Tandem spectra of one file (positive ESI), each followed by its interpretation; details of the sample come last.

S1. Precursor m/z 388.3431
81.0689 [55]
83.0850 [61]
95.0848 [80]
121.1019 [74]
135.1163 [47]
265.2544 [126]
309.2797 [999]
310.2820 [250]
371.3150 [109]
Best ion formula, uncertain: C22H46NO4+. Another ion of the same compound would help confirm this. Eluted at 16.3 min.
Assigned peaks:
  m/z 309.2797 C20H37O2+
  m/z 121.1019 C9H13+
  m/z 83.0850 C6H11+

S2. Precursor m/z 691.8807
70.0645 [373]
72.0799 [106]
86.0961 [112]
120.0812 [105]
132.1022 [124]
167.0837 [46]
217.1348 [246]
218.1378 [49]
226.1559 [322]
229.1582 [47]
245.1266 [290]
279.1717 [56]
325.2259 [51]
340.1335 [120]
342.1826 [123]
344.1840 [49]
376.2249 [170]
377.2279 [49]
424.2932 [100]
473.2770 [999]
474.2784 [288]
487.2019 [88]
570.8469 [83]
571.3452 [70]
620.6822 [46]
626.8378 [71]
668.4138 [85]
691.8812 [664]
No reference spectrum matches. Formula: undetermined. Low-mass fragments fit 86.0961 C5H12N+. Eluted at 8.2 min.

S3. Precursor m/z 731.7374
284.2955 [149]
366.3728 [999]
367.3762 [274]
Best ion formula, uncertain: C48H95N2O2+. Eluted at 18.8 min.
Assigned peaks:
  m/z 366.3728 C24H48NO+
  m/z 284.2955 C18H38NO+

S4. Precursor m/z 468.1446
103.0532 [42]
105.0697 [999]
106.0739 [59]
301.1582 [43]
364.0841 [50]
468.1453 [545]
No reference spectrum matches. Tentative formulas, best first: C20H26N3O8S+ (89% of fragment height). Low-mass fragments fit 105.0697 C8H9+. Eluted at 15.6 min.

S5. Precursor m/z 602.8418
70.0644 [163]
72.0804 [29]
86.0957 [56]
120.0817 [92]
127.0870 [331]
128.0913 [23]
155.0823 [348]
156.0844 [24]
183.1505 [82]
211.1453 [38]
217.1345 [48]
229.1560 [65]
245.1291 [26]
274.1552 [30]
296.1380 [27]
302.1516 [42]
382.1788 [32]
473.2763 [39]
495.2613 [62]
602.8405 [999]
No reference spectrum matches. Formula: undetermined. Low-mass fragments fit 155.0823 C7H11N2O2+, 127.0870 C6H11N2O+, 72.0804 C4H10N+. Eluted at 8.6 min.

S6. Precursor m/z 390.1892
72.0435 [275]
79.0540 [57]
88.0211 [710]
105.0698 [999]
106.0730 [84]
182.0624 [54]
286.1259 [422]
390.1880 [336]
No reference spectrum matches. Formula: undetermined. Low-mass fragments fit 105.0698 C8H9+, 79.0540 C6H7+. Eluted at 14.4 min.

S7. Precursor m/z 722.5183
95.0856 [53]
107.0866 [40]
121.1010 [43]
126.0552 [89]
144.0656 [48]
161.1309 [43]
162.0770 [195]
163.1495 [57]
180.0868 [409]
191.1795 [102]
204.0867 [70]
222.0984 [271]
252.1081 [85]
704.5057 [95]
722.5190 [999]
Ion C41H72NO9+, likely [M+H]+ of C41H71NO9; structure open. Eluted at 13.6 min.
Assigned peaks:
  m/z 722.5190 C41H72NO9+ precursor
  m/z 252.1081 C9H18NO7+
  m/z 222.0984 C8H16NO6+
  m/z 204.0867 C8H14NO5+
  m/z 191.1795 C14H23+
  m/z 180.0868 C6H14NO5+
  m/z 163.1495 C12H19+
  m/z 162.0770 C6H12NO4+
  m/z 144.0656 C6H10NO3+
  m/z 126.0552 C6H8NO2+
  m/z 121.1010 C9H13+
  m/z 107.0866 C8H11+
  m/z 95.0856 C7H11+
Structure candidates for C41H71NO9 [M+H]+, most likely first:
  0.17 CC(CC(O)C(O)C(O)C(O)COC1C(N)C(O)C(O)C1(O)CO)C1CCC2(C)C1CCC1(C)C2CCC2C3(C)CCCC(C)(C)C3C=CC21C (in silico)
  0.83 something else

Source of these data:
Organism or sample type: Burkholderia
Instrument: impact
Extract: solid-phase extraction
Medium: LB
Strain: Burkholderia thailandensis E264
Time: 48 h
Dataset: Burkholderia trimethoprim LB
Keywords: Burkholderia, Trimethoprim
